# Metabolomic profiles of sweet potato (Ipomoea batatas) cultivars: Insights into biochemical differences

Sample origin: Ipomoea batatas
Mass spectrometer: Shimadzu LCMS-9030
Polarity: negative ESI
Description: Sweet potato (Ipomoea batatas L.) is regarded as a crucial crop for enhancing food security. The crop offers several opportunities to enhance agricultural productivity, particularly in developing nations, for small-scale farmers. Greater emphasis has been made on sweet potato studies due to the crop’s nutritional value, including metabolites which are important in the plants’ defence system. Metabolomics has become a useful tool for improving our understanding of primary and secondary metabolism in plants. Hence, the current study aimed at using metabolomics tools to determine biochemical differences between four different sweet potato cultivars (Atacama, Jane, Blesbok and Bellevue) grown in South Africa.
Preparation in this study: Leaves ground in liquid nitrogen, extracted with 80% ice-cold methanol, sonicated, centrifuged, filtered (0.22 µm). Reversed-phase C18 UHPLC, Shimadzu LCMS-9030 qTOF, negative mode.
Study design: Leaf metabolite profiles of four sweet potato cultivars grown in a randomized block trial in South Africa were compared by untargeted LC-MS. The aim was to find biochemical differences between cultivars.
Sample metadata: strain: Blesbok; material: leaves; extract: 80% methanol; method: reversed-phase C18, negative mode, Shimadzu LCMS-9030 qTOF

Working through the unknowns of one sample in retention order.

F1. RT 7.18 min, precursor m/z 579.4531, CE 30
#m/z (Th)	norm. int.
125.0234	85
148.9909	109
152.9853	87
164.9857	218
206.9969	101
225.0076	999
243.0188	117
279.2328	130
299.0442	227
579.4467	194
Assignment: Formula candidates: C30H64N2O6P-, score 0.40. The spectrum may be mixed.

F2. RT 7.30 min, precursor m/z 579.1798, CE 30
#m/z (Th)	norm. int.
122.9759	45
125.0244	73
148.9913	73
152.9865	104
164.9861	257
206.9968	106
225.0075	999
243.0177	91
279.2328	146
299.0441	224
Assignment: Formula candidates: C21H39O14S2-, score 0.08. Small ions: 125.0244 C6H5O3-. The spectrum may be mixed.

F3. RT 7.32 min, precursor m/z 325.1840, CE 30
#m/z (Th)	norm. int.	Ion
183.0117	999	C8H7O3S-
184.0197	70
197.0273	490	C9H9O3S-
198.0365	198
325.1850	933	C18H29O3S- (precursor)
Assignment: [M-H]- of C18H30O3S; a weak lead is 4-dodecan-6-ylbenzenesulfonic acid, CCCCCCC(CCCCC)c1ccc(S(=O)(=O)O)cc1 or something close to it. Likely class: Benzene and substituted derivatives. Estimated probability 0.52.
Chance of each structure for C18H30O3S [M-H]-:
0.30 4-dodecan-3-ylbenzenesulfonic acid, CCCCCCCCCC(CC)c1ccc(S(=O)(=O)O)cc1
0.09 4-dodecan-2-ylbenzenesulfonic acid, CCCCCCCCCCC(C)c1ccc(S(=O)(=O)O)cc1
0.03 4-dodecan-6-ylbenzenesulfonic acid, CCCCCCC(CCCCC)c1ccc(S(=O)(=O)O)cc1
0.03 4-(4,6,8-trimethylnonan-3-yl)benzenesulfonic acid, CCC(c1ccc(S(=O)(=O)O)cc1)C(C)CC(C)CC(C)C
0.55 something else

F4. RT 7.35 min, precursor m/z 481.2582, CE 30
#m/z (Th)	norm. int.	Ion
152.9956	330	C3H6O5P-
171.0061	61	C3H8O6P-
245.0429	999	C6H14O8P-
253.2175	133	C16H29O2-
Assignment: A weak lead: LPG 16:1, C22H43O9P, [M-H]-. Estimated probability 0.52.

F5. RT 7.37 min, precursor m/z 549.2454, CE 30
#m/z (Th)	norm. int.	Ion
152.9961	230
245.0434	999
253.2172	482	C16H29O2-
277.2180	120
481.2576	161
Assignment: Likely the lipid LPA 18:1 (C21H41O7P, [M+CF3COO]-). Another ion of the same compound would help confirm this. Estimated probability 0.81.

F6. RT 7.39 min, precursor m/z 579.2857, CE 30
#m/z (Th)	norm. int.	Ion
125.0238	8	C6H5O3-
148.9913	6	C4H5O4S-
152.9865	12	C3H5O5S-
164.9865	38	C4H5O5S-
206.9968	9	C6H7O6S-
225.0077	112	C6H9O7S-
279.2333	16	C18H31O2-
299.0439	34	C9H15O9S-
579.2856	999	C27H47O11S- (precursor)
Assignment: Likely the lipid SQMG 18:2 (C27H48O11S, [M-H]-). Estimated probability 0.73.

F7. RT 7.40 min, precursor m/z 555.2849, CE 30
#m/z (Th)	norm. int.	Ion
125.0252	14	C6H5O3-
152.9860	16	C3H5O5S-
164.9879	30
206.9998	26	C2H7O11-
225.0074	186	C6H9O7S-
243.0157	20
255.2352	34
299.0431	28	C9H15O9S-
555.2845	999	C25H47O11S- (precursor)
Assignment: [M-H]- of C25H48O11S; a weak lead is CCCCCCCCCCCCCCCC(=O)OC(CO)COC1OC(CS(=O)(=O)O)C(O)C(O)C1O or something close to it. Likely class: Glycerolipids. Estimated probability 0.51.

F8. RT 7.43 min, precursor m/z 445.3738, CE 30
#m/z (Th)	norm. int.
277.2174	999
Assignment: Likely multiply charged ion. Another ion of the same compound would help confirm this. Estimated probability 0.90. The spectrum may be mixed.

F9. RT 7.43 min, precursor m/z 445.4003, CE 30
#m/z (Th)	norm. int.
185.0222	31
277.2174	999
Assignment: Likely multiply charged ion. Another ion of the same compound would help confirm this. Estimated probability 0.90. The spectrum may be mixed.

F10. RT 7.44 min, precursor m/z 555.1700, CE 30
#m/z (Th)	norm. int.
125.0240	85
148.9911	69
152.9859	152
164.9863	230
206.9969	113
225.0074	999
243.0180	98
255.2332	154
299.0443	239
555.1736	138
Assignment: Formula candidates: C29H31O9S-, score 0.09. Small ions: 125.0240 C6H5O3-. The spectrum may be mixed.

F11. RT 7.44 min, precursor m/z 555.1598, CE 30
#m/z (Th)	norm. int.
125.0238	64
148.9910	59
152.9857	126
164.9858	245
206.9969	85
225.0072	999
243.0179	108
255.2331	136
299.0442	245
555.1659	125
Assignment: Formula candidates: C22H35O12S2-, score 0.58. If C22H35O12S2-: assigned ions: 299.0442 C9H15O9S-, 255.2331 C16H31O2-, 243.0179 C6H11O8S-, 225.0072 C6H9O7S-, 206.9969 C6H7O6S-, 164.9858 C4H5O5S-, 152.9857 C3H5O5S-, 148.9910 C4H5O4S-, 125.0238 C6H5O3-. The spectrum may be mixed.

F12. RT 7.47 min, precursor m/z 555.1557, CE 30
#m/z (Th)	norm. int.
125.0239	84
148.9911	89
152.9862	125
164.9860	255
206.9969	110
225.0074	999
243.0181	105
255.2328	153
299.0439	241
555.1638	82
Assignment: Formula candidates: C25H31O12S-, score 0.19. The spectrum may be mixed.

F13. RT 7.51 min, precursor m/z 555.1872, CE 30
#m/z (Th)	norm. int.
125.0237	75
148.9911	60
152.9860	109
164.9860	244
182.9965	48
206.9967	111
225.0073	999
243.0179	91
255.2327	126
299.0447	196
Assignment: Formula candidates: C21H35N2O13S-, score 0.12. The spectrum may be mixed.

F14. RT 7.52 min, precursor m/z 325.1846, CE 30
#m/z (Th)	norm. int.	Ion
170.0041	46
183.0118	999	C8H7O3S-
184.0210	35
239.0742	33
325.1851	652	C18H29O3S- (precursor)
Assignment: [M-H]- of C18H30O3S; a weak lead is 4-dodecan-6-ylbenzenesulfonic acid, CCCCCCC(CCCCC)c1ccc(S(=O)(=O)O)cc1 or something close to it. Likely class: Benzene and substituted derivatives. Estimated probability 0.52.
Chance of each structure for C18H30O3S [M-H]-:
0.30 4-dodecan-3-ylbenzenesulfonic acid, CCCCCCCCCC(CC)c1ccc(S(=O)(=O)O)cc1
0.09 4-dodecan-2-ylbenzenesulfonic acid, CCCCCCCCCCC(C)c1ccc(S(=O)(=O)O)cc1
0.03 4-dodecan-6-ylbenzenesulfonic acid, CCCCCCC(CCCCC)c1ccc(S(=O)(=O)O)cc1
0.03 4-(4,6,8-trimethylnonan-3-yl)benzenesulfonic acid, CCC(c1ccc(S(=O)(=O)O)cc1)C(C)CC(C)CC(C)C
0.55 something else

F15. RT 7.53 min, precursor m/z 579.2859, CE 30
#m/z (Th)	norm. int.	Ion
164.9859	53	C4H5O5S-
225.0065	106	C6H9O7S-
299.0446	29	C9H15O9S-
579.2850	999	C27H47O11S- (precursor)
Assignment: Likely the lipid SQMG 18:2 (C27H48O11S, [M-H]-). Estimated probability 0.86.

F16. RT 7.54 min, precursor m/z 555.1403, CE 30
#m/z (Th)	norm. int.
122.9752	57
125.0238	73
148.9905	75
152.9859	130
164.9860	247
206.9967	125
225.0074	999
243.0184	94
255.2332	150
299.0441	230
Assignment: Formula candidates: C21H31O15S-, score 0.14. The spectrum may be mixed.

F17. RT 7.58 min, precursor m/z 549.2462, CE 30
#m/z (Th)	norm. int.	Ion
152.9952	444
245.0442	999	C13H9O5-
253.2163	654	C16H29O2-
480.8316	70
481.2592	280
Assignment: A weak lead: LPG 16:1, C22H43O9P, [M-H+HCOONa]-. Another ion of the same compound would help confirm this. Estimated probability 0.78.

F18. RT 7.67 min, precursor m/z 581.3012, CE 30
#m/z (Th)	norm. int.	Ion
164.9862	36	C4H5O5S-
206.9156	39
225.0073	131	C6H9O7S-
235.9196	21
236.9249	29
243.0152	17	C9H7O8-
277.2174	81	C18H29O2-
299.0404	30	C12H11O9-
445.2369	45
581.3009	999	C27H49O11S- (precursor)
Assignment: A weak lead: SQMG 18:1, C27H50O11S, [M-H]-. Estimated probability 0.56.

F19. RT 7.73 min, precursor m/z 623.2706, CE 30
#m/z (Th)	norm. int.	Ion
555.2848	999	C25H47O11S-
Assignment: Ion formula probably C26H48NaO13S-. Another ion of the same compound would help confirm this. Estimated probability 0.78.

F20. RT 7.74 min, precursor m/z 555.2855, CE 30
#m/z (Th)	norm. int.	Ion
122.9750	7	C2H3O4S-
125.0238	9	C6H5O3-
148.9903	10	C4H5O4S-
152.9858	14	C3H5O5S-
164.9859	40	C4H5O5S-
206.9965	15	C6H7O6S-
225.0072	115	C6H9O7S-
255.2324	15	C16H31O2-
299.0448	35	C9H15O9S-
555.2852	999	C25H47O11S- (precursor)
Assignment: [M-H]- of C25H48O11S; a weak lead is CCCCCCCCCCCCCCCC(=O)OC(CO)COC1OC(CS(=O)(=O)O)C(O)C(O)C1O or something close to it. Likely class: Glycerolipids. Estimated probability 0.51.

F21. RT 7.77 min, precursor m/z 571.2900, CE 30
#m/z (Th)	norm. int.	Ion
152.9956	529	C3H6O5P-
241.0119	651	C6H10O8P-
255.2323	999	C16H31O2-
315.0508	183
571.2914	846	C25H48O12P- (precursor)
Assignment: A weak lead: LPI 16:0, C25H49O12P, [M-H]-. Estimated probability 0.59.

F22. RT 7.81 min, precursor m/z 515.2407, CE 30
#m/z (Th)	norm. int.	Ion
185.0208	35
279.2327	999	C18H31O2-
347.2588	54	C22H35O3-
Assignment: [M-H+HCOONa]- of C22H41O7P; a weak lead is CCCCCC=CCC=CCCCCCCCC(=O)OCC(O)COP(=O)(O)OC or something close to it. Likely class: Glycerophospholipids. Another ion of the same compound would help confirm this. Estimated probability 0.51.

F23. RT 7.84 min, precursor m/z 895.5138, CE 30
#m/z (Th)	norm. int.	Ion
279.2327	570	C18H31O2-
447.2522	999
447.3815	52
Assignment: Ion formula probably C44H81O14P2-. Estimated probability 0.60.

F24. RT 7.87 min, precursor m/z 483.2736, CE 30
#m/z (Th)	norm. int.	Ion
152.9957	99	C3H6O5P-
255.2330	999	C16H31O2-
Assignment: A weak lead: LPG 16:0, C22H45O9P, [M-H]-. Estimated probability 0.65.

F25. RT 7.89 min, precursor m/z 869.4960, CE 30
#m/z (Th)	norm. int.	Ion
185.0224	445
253.2174	210	C16H29O2-
279.2322	789	C18H31O2-
421.2372	571
447.2520	999
Assignment: Ion formula probably C43H79ClO13P-. Another ion of the same compound would help confirm this. Estimated probability 0.75.

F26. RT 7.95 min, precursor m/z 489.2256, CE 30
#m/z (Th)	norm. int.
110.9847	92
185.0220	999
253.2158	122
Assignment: Likely formula C20H39O7P ([M-H+HCOONa]-, ion C21H39NaO9P-). Likely class: Glycerophospholipids. Another ion of the same compound would help confirm this. Estimated probability 0.83.

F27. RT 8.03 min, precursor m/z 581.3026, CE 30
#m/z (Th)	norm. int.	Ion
164.9876	33
225.0067	110	C6H9O7S-
299.0412	49	C12H11O9-
581.3018	999	C27H49O11S- (precursor)
Assignment: Likely the lipid SQMG 18:1 (C27H50O11S, [M-H]-). Estimated probability 0.76.

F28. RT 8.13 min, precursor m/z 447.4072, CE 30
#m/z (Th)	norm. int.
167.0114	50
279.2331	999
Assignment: Formula candidates: C26H55O5-, score 0.09. The spectrum may be mixed.

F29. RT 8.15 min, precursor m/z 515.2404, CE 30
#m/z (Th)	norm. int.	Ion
167.0110	63
279.2334	999	C18H31O2-
279.3381	39
447.2550	34
Assignment: Ion formula probably C23H41NaO9P-. Another ion of the same compound would help confirm this. Estimated probability 0.72.

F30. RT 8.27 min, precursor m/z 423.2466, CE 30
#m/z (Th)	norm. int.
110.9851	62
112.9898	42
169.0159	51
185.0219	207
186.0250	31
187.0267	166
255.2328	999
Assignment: Formula candidates: C17H35N4O8-, score 0.18.

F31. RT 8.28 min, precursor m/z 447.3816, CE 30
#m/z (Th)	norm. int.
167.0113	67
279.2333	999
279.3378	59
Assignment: Formula candidates: C24H51N2O5-, score 0.11. The spectrum may be mixed.

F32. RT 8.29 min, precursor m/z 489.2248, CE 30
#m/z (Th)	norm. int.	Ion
110.9849	128
152.9939	44	CH7NaO5P-
167.0113	139
185.0218	999
253.2165	167	C16H29O2-
359.1544	145
427.2185	109
Assignment: Likely formula C20H39O7P ([M-H+HCOONa]-, ion C21H39NaO9P-). Another ion of the same compound would help confirm this. Estimated probability 0.77.

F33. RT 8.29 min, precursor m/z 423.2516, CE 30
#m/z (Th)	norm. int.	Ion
185.0224	31
255.2330	999	C16H31O2-
Assignment: [M-H]- of C20H41O7P; a weak lead is CCCCCCCCCCCCCCCC(=O)OCC(O)COP(=O)(O)OC or something close to it. Estimated probability 0.55.
Chance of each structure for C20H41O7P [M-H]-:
0.55 CCCCCCCCCCCCCCCC(=O)OCC(O)COP(=O)(O)OC
0.04 CCCCCCCCCCCCCCCC(=O)OC(CO)COP(=O)(O)OC (in silico)
0.04 (2-methoxy-3-phosphonooxypropyl) hexadecanoate, CCCCCCCCCCCCCCCC(=O)OCC(COP(=O)(O)O)OC
0.37 something else

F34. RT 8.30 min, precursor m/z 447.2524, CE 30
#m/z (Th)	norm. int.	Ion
167.0114	65	C4H8O5P-
279.2330	999	C18H31O2-
279.3365	52
Assignment: [M-H]- of C22H41O7P; a weak lead is CCCCCC=CCC=CCCCCCCCC(=O)OCC(O)COP(=O)(O)OC or something close to it. Estimated probability 0.56.
Chance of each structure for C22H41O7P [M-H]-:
0.56 CCCCCC=CCC=CCCCCCCCC(=O)OCC(O)COP(=O)(O)OC
0.06 CCCCCC=CCC=CCCCCCCCC(=O)OC(CO)COP(=O)(O)OC (in silico)
0.38 something else
